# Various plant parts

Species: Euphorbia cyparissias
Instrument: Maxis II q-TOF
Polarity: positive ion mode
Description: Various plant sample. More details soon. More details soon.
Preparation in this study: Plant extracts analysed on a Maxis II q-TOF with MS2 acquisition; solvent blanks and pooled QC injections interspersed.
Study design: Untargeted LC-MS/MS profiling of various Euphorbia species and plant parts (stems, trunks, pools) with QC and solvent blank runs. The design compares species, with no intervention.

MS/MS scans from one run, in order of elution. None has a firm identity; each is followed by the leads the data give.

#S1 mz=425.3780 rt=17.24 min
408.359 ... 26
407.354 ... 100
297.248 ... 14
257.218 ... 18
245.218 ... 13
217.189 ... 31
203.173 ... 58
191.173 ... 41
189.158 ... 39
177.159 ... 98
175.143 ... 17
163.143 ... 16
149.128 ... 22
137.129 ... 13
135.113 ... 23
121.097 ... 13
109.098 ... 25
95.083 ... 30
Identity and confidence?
Composition C30H49O+; not identified further. Much of the strong signal is not assigned to this ion.

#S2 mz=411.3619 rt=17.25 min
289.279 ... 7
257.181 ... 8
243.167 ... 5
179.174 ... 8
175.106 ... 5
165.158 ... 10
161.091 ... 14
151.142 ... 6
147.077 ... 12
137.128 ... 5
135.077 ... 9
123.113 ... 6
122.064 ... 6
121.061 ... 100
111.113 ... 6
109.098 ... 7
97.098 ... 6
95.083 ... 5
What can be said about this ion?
Composition C29H47O+; not identified further. This scan alone may not settle the call. Much of the strong signal is not assigned to this ion.

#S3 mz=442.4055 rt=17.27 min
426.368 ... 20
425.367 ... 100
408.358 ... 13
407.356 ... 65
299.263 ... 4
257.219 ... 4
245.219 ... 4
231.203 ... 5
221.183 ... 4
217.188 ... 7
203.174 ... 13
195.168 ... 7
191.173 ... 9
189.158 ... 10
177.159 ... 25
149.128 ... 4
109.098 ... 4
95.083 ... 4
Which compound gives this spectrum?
Tentative composition C30H52NO+.

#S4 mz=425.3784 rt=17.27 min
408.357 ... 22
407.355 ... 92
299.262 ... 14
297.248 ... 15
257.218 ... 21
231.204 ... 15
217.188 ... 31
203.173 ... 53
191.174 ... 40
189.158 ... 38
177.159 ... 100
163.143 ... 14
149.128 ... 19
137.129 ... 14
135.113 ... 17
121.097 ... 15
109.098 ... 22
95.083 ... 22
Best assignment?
Composition C30H49O+; not identified further. Much of the strong signal is not assigned to this ion.

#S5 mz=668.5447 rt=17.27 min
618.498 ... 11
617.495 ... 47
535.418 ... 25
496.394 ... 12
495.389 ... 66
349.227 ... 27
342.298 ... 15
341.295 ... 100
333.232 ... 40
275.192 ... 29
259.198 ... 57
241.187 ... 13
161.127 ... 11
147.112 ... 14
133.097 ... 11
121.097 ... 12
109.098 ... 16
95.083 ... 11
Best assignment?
Tentative composition C39H74NO7+. This scan alone may not settle the call.

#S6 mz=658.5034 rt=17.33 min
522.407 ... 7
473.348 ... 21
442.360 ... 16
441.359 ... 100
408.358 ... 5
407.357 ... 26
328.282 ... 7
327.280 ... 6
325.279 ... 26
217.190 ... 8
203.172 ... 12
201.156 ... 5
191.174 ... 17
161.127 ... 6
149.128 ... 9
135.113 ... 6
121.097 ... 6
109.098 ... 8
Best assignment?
Composition C40H68NO6+; not identified further. This scan alone may not settle the call.
Peak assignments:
- 441.359 C26H49O5+
- 328.282 C19H38NO3+

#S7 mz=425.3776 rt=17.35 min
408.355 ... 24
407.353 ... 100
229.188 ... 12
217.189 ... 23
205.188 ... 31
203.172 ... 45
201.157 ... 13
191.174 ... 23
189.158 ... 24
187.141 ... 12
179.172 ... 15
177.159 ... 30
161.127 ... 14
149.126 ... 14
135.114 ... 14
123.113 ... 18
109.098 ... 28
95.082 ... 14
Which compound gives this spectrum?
Composition C30H49O+; not identified further.

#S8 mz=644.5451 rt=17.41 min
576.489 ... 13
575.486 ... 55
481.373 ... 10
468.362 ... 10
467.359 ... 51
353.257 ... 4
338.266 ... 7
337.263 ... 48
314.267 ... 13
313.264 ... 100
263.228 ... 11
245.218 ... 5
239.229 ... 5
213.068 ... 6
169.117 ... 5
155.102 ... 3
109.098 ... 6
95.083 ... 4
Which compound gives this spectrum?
Tentative composition C37H74NO7+. This scan alone may not settle the call.
Peak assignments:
- 575.486 C33H67O7+ loss of C4H7N
